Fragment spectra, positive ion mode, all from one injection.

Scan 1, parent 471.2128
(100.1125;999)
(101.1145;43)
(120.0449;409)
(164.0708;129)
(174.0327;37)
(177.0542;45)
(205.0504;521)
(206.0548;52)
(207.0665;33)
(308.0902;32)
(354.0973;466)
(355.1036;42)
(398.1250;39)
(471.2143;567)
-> Fragments with one fitting formula: 100.1125 C6H14N+. Formula candidates: C25H31N2O7+, score 0.61. Top candidate: [M+H]+ of C25H30N2O7. RT 5.4 min.

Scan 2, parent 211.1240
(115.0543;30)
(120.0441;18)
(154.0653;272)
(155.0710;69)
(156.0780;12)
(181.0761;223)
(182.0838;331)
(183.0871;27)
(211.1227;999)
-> [M+H]+ of C14H14N2; best candidate, uncertain: 1-propyl-9H-pyrido[3,4-b]indole, CCCc1nccc2c1[nH]c1ccccc12. (p = 0.67). RT 5.3 min.
Possible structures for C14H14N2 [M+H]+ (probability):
1-propyl-9H-pyrido[3,4-b]indole, CCCc1nccc2c1[nH]c1ccccc12: 67%
something else: 33%

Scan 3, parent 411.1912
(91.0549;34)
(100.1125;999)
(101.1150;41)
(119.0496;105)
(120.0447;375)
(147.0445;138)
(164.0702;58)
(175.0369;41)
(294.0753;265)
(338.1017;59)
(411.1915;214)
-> [M+H]+ of C23H26N2O5; a weak lead is CCN(CC)CCOC(=O)c1ccc(NC(=O)C2Cc3ccccc3OC2=O)cc1 or something close to it. Class: Benzene and substituted derivatives. (p = 0.51). RT 5.2 min.
Possible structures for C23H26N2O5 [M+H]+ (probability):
CCN(CC)CCOC(=O)c1ccc(NC(=O)C2Cc3ccccc3OC2=O)cc1: 41%
CCN(CC)CCOC(=O)c1ccc(NC(=O)C=Cc2ccc3c(c2)OCO3)cc1: 6%
something else: 53%

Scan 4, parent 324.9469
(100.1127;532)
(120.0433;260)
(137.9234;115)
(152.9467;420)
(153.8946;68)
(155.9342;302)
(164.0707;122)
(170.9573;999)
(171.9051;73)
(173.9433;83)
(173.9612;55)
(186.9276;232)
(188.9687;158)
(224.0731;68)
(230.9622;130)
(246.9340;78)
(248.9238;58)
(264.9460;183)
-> Likely inorganic or metal-containing ion. (p = 0.80). RT 5.4 min.

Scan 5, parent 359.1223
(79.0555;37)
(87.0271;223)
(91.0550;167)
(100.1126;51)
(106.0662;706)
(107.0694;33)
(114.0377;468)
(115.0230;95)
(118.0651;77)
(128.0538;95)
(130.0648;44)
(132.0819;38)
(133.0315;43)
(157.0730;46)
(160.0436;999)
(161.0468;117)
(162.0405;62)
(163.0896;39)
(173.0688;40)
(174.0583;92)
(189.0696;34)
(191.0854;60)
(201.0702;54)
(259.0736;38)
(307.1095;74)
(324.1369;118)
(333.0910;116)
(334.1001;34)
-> Fragments with one fitting formula: 118.0651 C8H8N+, 106.0662 C7H8N+, 100.1126 C6H14N+, 91.0550 C7H7+. Possible markers: 91.0550 (benzyl or tropylium). RT 5.7 min.

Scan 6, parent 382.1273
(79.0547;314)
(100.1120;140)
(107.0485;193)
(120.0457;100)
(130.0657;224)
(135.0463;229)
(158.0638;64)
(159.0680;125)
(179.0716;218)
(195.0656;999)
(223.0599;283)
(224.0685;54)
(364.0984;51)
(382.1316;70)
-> Fragments with one fitting formula: 130.0657 C9H8N+, 100.1120 C6H14N+, 79.0547 C6H7+. Possible markers: 130.0657 (indole methylene). RT 5.3 min.

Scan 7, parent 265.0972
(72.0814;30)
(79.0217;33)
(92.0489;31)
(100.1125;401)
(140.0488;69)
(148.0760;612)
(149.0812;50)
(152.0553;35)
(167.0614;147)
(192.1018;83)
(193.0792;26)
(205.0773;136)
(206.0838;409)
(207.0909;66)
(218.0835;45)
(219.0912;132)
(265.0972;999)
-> Losses from the precursor: C2H4O2 to 205.0773. The ion is C16H13N2O2+. A better scan would help confirm this. RT 5.1 min.

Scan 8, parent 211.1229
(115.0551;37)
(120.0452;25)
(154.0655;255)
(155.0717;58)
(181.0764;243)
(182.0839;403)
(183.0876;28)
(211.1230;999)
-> [M+H]+ of C14H14N2; best candidate, uncertain: 1-propyl-9H-pyrido[3,4-b]indole, CCCc1nccc2c1[nH]c1ccccc12. (p = 0.67). RT 5.3 min.
Possible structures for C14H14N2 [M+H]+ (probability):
1-propyl-9H-pyrido[3,4-b]indole, CCCc1nccc2c1[nH]c1ccccc12: 67%
something else: 33%

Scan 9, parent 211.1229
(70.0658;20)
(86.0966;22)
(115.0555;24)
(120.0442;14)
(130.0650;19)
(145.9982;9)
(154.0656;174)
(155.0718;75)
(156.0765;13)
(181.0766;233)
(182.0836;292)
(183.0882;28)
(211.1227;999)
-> [M+H]+ of C14H14N2; best candidate, uncertain: 1-propyl-9H-pyrido[3,4-b]indole, CCCc1nccc2c1[nH]c1ccccc12. (p = 0.67). RT 5.3 min.
Possible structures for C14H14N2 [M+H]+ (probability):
1-propyl-9H-pyrido[3,4-b]indole, CCCc1nccc2c1[nH]c1ccccc12: 67%
something else: 33%

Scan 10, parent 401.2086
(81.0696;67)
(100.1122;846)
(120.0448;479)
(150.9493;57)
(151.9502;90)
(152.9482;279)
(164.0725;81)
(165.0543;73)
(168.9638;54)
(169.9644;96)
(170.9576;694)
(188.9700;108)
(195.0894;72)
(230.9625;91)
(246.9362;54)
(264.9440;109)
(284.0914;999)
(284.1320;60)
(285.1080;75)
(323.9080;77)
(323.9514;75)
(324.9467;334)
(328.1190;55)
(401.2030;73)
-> Best ion formula, uncertain: C22H29N2O5+. (p = 0.69). RT 5.4 min.
Possible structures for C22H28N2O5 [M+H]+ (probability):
CCN(CC)CCOC(=O)c1ccc(NC(=O)C2C3CC4OC(=O)C2C4C3)cc1 (in silico): 14%
CCN(CC)CCOC(=O)c1ccc(NC=C2C(=O)C(C)(O)C(=O)C=C2C)cc1: 8%
something else: 78%

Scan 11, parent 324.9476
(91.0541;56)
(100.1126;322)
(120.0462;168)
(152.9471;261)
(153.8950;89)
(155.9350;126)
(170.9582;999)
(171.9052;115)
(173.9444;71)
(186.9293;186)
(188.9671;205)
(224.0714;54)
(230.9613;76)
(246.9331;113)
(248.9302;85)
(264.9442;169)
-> Likely inorganic or metal-containing ion. (p = 0.80). RT 5.4 min.

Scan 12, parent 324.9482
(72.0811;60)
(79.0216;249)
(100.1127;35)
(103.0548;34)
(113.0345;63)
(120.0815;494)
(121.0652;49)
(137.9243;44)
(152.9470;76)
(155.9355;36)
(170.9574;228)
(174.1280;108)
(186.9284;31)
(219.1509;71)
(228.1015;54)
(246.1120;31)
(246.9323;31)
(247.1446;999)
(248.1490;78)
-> Likely inorganic or metal-containing ion. A better scan would help confirm this. (p = 0.64). RT 5.5 min.

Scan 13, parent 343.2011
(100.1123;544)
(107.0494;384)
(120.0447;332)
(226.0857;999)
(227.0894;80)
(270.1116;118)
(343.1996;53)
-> Ion C20H27N2O3+, likely [M+H]+ of C20H26N2O3; structure open. (p = 1.00). RT 5.5 min.

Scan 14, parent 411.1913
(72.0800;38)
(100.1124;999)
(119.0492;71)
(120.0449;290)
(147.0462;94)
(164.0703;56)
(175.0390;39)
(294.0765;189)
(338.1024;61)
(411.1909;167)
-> [M+H]+ of C23H26N2O5; a weak lead is CCN(CC)CCOC(=O)c1ccc(NC(=O)C2Cc3ccccc3OC2=O)cc1 or something close to it. Class: Benzene and substituted derivatives. (p = 0.51). RT 5.2 min.
Possible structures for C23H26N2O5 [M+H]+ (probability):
CCN(CC)CCOC(=O)c1ccc(NC(=O)C2Cc3ccccc3OC2=O)cc1: 41%
CCN(CC)CCOC(=O)c1ccc(NC(=O)C=Cc2ccc3c(c2)OCO3)cc1: 6%
something else: 53%

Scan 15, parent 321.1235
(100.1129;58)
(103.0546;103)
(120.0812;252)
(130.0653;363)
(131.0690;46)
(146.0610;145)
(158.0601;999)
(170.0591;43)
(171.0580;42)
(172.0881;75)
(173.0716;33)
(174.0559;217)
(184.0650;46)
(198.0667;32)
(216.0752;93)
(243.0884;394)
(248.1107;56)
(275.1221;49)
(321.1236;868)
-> [M+H]+ of C19H16N2O3; best candidate, uncertain: 3-phenyl-2-(quinoline-3-carbonylamino)propanoic acid, O=C(NC(Cc1ccccc1)C(=O)O)c1cnc2ccccc2c1. Class: Carboxylic acids and derivatives. (p = 0.54). RT 5.4 min.
Possible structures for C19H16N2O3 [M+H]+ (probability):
3-phenyl-2-(quinoline-3-carbonylamino)propanoic acid, O=C(NC(Cc1ccccc1)C(=O)O)c1cnc2ccccc2c1: 54%
2-[benzyl(quinoline-6-carbonyl)amino]acetic acid, O=C(O)CN(Cc1ccccc1)C(=O)c1ccc2ncccc2c1: 4%
something else: 42%

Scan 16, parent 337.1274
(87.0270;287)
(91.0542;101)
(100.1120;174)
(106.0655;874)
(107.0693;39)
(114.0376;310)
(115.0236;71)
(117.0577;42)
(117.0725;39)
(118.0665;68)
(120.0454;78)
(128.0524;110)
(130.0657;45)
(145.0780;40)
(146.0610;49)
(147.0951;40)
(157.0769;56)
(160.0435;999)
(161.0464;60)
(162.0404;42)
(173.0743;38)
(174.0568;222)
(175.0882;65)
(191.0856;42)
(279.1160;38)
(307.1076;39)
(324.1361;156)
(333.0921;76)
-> Fragments with one fitting formula: 157.0769 C10H9N2+, 106.0655 C7H8N+, 100.1120 C6H14N+, 91.0542 C7H7+. RT 5.7 min.

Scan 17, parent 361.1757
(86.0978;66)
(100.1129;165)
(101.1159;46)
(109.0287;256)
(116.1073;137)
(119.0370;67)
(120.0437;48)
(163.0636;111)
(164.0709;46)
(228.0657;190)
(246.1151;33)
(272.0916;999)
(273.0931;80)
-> Fragments with one fitting formula: 100.1129 C6H14N+. Formula candidates: C19H25N2O5+, score 0.81. Top candidate: [M+H]+ of C19H24N2O5. RT 5.2 min.

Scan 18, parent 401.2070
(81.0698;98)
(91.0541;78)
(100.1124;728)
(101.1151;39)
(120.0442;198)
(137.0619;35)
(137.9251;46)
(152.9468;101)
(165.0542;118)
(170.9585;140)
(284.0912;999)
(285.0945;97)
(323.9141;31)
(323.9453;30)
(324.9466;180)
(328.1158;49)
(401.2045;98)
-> Fragments with one fitting formula: 100.1124 C6H14N+, 91.0541 C7H7+, 81.0698 C6H9+. Formula candidates: C22H29N2O5+, score 0.30. RT 5.3 min.

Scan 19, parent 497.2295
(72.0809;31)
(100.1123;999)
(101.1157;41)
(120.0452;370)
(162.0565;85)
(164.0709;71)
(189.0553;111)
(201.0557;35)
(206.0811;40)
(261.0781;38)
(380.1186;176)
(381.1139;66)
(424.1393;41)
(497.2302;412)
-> Fragments with one fitting formula: 100.1123 C6H14N+. Formula candidates: C27H33N2O7+, score 0.25. RT 5.7 min.

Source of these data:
Acquired on: ESI-qQTOF Impact II
Preparation in this study: Cultures 7 days at 28 C, ethyl acetate extraction; 2 ul injected on BEH C18 column, water/acetonitrile gradient with formic acid; Bruker Impact II QqTOF, positive mode, data-dependent MS/MS.
This injection: method: positive mode UPLC-MS/MS; run type: medium control; extract: ethyl acetate crude extract; medium: A1
Study: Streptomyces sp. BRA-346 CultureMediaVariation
Keywords: Marine Bacteria, Epoxyketone peptides, Proteasome inhibitors, Lipopeptides, Metabolomics, NP3_MS_Workflow
